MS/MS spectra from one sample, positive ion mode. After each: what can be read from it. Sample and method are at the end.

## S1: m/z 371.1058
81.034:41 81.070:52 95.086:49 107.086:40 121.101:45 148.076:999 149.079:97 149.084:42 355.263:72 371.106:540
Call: Tentative composition C19H19N2O4S+. Eluted at 3.8 min.

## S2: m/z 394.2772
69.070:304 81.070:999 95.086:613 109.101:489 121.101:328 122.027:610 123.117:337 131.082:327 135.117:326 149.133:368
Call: Fragment formulas: 95.086 C7H11+, 81.070 C6H9+. Tentatively S-geranylgeranyl-cysteine, CC(C)=CCCC(C)=CCCC(C)=CCCC(C)=CCSCC(N)C(=O)O (C23H39NO2S, [M+H]+). Eluted at 5.3 min.
Chance of each structure for C23H39NO2S [M+H]+: 0.56 S-geranylgeranyl-cysteine, CC(C)=CCCC(C)=CCCC(C)=CCCC(C)=CCSCC(N)C(=O)O | 0.06 CC(C)=CCCC(C)=CCC(C=C(C)CCC=C(C)C)SCC(N)C(=O)O | 0.05 CC(C)=CCCC(C)=CCCC(C)=CCCC(C)=CCNC(CS)C(=O)O | 0.03 CC(C)=CCCC(C)=CCCC(C)=CCCC(C)=CCOC(=O)C(N)CS | 0.30 none of these

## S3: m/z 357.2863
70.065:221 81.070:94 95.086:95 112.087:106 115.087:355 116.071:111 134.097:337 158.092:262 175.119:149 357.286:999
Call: Peaks explained: 158.092 C6H12N3O2+, 134.097 C9H12N+, 115.087 C5H11N2O+, 70.065 C4H8N+. Likely Arg-C12:0, CCCCCCCCCCCC(=O)NC(CCCNC(=N)N)C(=O)O or a close isomer (C18H36N4O3, [M+H]+). Eluted at 4.1 min.
Chance of each structure for C18H36N4O3 [M+H]+: 0.45 Arg-C12:0, CCCCCCCCCCCC(=O)NC(CCCNC(=N)N)C(=O)O | 0.55 none of these

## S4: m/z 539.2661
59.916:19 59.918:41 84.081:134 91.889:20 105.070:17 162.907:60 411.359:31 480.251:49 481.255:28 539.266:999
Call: Low-mass fragments fit 105.070 C8H9+, 84.081 C5H10N+. Eluted at 5.8 min.

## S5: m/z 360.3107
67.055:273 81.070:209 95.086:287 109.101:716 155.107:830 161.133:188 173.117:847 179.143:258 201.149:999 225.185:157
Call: Fragment formulas: 201.149 C11H21O3+, 173.117 C9H17O3+, 155.107 C9H15O2+. Ion C20H42NO4+, likely [M+NH4]+ of C20H38O4; structure open. Eluted at 5.4 min.

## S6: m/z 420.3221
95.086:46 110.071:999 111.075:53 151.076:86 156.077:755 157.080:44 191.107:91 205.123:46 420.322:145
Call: Main product ions: 156.077 C6H10N3O2+, 110.071 C5H8N3+. A weak lead: FA 18:1 amide of histidine, C24H41N3O3, [M+H]+. Eluted at 5.0 min.

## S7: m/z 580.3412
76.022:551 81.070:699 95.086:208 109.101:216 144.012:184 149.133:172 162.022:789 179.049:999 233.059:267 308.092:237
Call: Fragment formulas: 162.022 C5H8NO3S+, 144.012 C5H6NO2S+, 109.101 C8H13+, 95.086 C7H11+, 81.070 C6H9+, 76.022 C2H6NS+. Ion C30H50N3O6S+, likely [M+H]+ of C30H49N3O6S; structure open. Eluted at 5.1 min.
Chance of each structure for C30H49N3O6S [M+H]+: 0.47 CC(C)=CCCC(C)=CCCC(C)=CCCC(C)=CCSCC(NC(=O)CCC(N)C(=O)O)C(=O)NCC(=O)O | 0.14 CC(C)=CCCC(C)=CCCC(C)=CCCC(C)=CCNC(CCC(=O)NC(CS)C(=O)NCC(=O)O)C(=O)O | 0.39 none of these

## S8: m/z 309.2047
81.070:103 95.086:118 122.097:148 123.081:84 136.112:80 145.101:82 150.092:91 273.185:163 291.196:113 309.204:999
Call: Precursor loses H2O to 291.196, 2 H2O to 273.185. Low-mass fragments fit 145.101 C11H13+, 123.081 C8H11O+, 122.097 C8H12N+, 95.086 C7H11+, 81.070 C6H9+. Eluted at 4.1 min.

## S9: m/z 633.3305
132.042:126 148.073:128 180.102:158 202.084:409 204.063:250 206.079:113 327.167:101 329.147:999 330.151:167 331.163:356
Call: Not annotated. Eluted at 3.8 min.

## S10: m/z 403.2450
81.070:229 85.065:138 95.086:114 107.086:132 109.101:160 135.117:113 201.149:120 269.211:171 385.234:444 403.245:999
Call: Precursor loses H2O to 385.234. Fragments: 385.234 C22H34NaO4+, 81.070 C6H9+. Tentative composition C22H36NaO5+. Eluted at 5.5 min.
Chance of each structure for C22H36O5 [M+Na]+: 0.16 Limaprost, CCCCC(C)CC(O)C=CC1C(O)CC(=O)C1CCCCC=CC(=O)O | 0.84 none of these

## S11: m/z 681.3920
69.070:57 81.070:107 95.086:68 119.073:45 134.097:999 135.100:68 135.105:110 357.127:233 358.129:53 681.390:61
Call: Low-mass fragments fit 134.097 C9H12N+, 95.086 C7H11+, 81.070 C6H9+, 69.070 C5H9+. Eluted at 6.1 min.

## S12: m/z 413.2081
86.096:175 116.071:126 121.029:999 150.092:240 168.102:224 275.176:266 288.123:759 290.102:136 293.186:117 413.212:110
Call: Tentative composition C23H29N2O5+. This scan alone may not settle the call. Eluted at 3.6 min.

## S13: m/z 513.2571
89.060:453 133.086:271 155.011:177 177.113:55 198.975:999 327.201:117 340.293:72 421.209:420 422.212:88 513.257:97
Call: Low-mass fragments fit 133.086 C6H13O3+, 89.060 C4H9O2+. Formula candidates: C26H38N2NaO7+ (77% of fragment height). Eluted at 6.0 min.

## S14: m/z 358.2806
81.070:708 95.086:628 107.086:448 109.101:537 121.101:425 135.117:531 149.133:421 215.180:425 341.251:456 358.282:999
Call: Low-mass fragments fit 135.117 C10H15+, 109.101 C8H13+, 107.086 C8H11+, 95.086 C7H11+, 81.070 C6H9+. Eluted at 5.0 min.

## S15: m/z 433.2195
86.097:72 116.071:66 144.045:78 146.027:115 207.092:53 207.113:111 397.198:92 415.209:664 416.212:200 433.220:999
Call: Precursor loses H2O to 415.209, 2 H2O to 397.198. Low-mass fragments fit 116.071 C5H10NO2+, 86.097 C5H12N+. Eluted at 3.8 min.

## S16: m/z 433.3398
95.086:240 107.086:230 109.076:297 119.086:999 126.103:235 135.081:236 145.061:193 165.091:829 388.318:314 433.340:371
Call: Precursor loses CH3NO to 388.318. Ion C24H46N2NaO3+, likely [M+Na]+ of C24H46N2O3; structure open. This ion alone may not settle the call. Eluted at 5.2 min.

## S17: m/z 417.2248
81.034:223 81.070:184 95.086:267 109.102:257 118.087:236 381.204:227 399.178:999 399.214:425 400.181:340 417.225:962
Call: Precursor loses H2O to 399.214, 2 H2O to 381.204. Tentative composition C22H34NaO6+. Eluted at 4.3 min.

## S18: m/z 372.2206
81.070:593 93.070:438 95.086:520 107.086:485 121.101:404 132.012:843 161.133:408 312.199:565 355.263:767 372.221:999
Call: Precursor loses C2H4O2 to 312.199. Low-mass fragments fit 161.133 C12H17+, 107.086 C8H11+, 95.086 C7H11+, 93.070 C7H9+, 81.070 C6H9+. Eluted at 4.5 min.

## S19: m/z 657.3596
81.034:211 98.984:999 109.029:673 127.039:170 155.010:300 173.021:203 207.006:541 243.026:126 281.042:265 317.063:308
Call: Low-mass fragments fit 127.039 C6H7O3+, 109.029 C6H5O2+, 81.034 C5H5O+. Eluted at 5.9 min.

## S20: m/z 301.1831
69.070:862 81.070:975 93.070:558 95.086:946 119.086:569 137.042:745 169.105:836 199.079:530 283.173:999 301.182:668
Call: Precursor loses H2O to 283.173. Low-mass fragments fit 95.086 C7H11+, 93.070 C7H9+, 81.070 C6H9+, 69.070 C5H9+. Eluted at 4.6 min.

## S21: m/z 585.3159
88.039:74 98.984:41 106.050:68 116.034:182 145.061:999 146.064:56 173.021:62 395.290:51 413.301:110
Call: Ion C25H50N2O11P+, likely [M+H]+ of C25H49N2O11P; structure open. Eluted at 5.0 min.
Chance of each structure for C25H49N2O11P [M+H]+: 0.15 CC(C)CCCCCCCCCCCC(O)CC(=O)NCC(=O)NC(COP(=O)(O)OCC(O)CO)C(=O)O (in silico) | 0.85 none of these

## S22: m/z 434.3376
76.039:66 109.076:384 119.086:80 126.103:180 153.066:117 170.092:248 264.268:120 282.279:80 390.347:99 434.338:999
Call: Precursor loses CO2 to 390.347. Formula candidates: C25H44N3O3+ (93% of fragment height). Top candidate: [M+H]+ of C25H43N3O3. If C25H44N3O3+: peaks explained: 264.268 C18H34N+, 170.092 C7H12N3O2+, 126.103 C6H12N3+, 109.076 C6H9N2+. Eluted at 5.0 min.

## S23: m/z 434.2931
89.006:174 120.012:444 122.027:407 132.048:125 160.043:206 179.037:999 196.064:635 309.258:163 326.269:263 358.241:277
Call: Fragment formulas: 196.064 C6H14NO4S+, 179.037 C6H11O4S+, 122.027 C3H8NO2S+, 120.012 C3H6NO2S+. [M+H]+ of C22H43NO5S; a weak lead is CCCCCCCCCCCCCCCC(=O)NC(CSCC(O)CO)C(=O)O or something close to it. Eluted at 5.8 min.
Chance of each structure for C22H43NO5S [M+H]+: 0.50 CCCCCCCCCCCCCCCC(=O)NC(CSCC(O)CO)C(=O)O | 0.09 CCCCCCCCCCCCCCCC(=O)NC(CSC(CO)CO)C(=O)O | 0.41 none of these

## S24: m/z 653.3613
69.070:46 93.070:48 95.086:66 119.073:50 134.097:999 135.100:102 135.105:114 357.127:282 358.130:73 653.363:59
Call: Low-mass fragments fit 134.097 C9H12N+, 95.086 C7H11+. Eluted at 5.3 min.

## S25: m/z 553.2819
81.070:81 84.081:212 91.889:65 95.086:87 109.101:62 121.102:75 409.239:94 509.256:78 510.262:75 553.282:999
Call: Low-mass fragments fit 121.102 C9H13+, 109.101 C8H13+, 95.086 C7H11+, 84.081 C5H10N+, 81.070 C6H9+. Eluted at 5.8 min.

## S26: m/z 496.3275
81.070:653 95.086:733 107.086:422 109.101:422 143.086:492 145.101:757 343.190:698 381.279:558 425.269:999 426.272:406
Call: Tentative composition C27H46NO7+. Eluted at 4.1 min.

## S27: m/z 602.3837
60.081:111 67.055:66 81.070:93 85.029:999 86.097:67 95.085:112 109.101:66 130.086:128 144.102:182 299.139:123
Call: Low-mass fragments fit 144.102 C7H14NO2+, 130.086 C6H12NO2+, 95.085 C7H11+, 85.029 C4H5O2+, 60.081 C3H10N+. Eluted at 4.2 min.

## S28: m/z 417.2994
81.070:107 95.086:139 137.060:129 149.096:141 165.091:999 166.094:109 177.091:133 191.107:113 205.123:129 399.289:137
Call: Precursor loses H2O to 399.289. The ion is C26H41O4+. This scan alone may not settle the call. Eluted at 6.0 min.

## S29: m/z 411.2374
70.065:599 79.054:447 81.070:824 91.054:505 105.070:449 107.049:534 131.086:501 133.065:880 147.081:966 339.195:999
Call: Low-mass fragments fit 131.086 C10H11+, 107.049 C7H7O+, 91.054 C7H7+, 81.070 C6H9+, 70.065 C4H8N+. Eluted at 3.8 min.

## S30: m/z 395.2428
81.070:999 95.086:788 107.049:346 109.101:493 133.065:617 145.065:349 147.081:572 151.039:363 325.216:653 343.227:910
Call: Main product ions: 147.081 C10H11O+, 133.065 C9H9O+, 95.086 C7H11+, 81.070 C6H9+. Ion C22H35O6+, likely [M+H]+ of C22H34O6; structure open. Eluted at 4.2 min.

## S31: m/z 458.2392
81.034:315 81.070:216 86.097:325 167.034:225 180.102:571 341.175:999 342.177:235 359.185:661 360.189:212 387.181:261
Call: Low-mass fragments fit 86.097 C5H12N+, 81.070 C6H9+, 81.034 C5H5O+. Formula candidates: C22H36NO9+ (96% of fragment height). Eluted at 3.6 min.

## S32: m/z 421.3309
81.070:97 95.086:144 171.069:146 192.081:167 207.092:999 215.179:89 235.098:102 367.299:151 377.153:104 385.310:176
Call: Precursor loses 2 H2O to 385.310, 3 H2O to 367.299. Tentative composition C26H45O4+. The call may need more than this one scan. Much of the strong signal is not assigned to this ion. Eluted at 4.5 min.

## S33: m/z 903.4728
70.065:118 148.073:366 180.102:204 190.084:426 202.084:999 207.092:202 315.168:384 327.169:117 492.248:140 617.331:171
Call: Low-mass fragments fit 70.065 C4H8N+. Eluted at 4.0 min.

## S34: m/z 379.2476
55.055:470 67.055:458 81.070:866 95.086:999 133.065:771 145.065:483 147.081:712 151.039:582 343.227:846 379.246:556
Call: Precursor loses 2 H2O to 343.227. Low-mass fragments fit 95.086 C7H11+, 81.070 C6H9+, 67.055 C5H7+, 55.055 C4H7+. Eluted at 5.3 min.

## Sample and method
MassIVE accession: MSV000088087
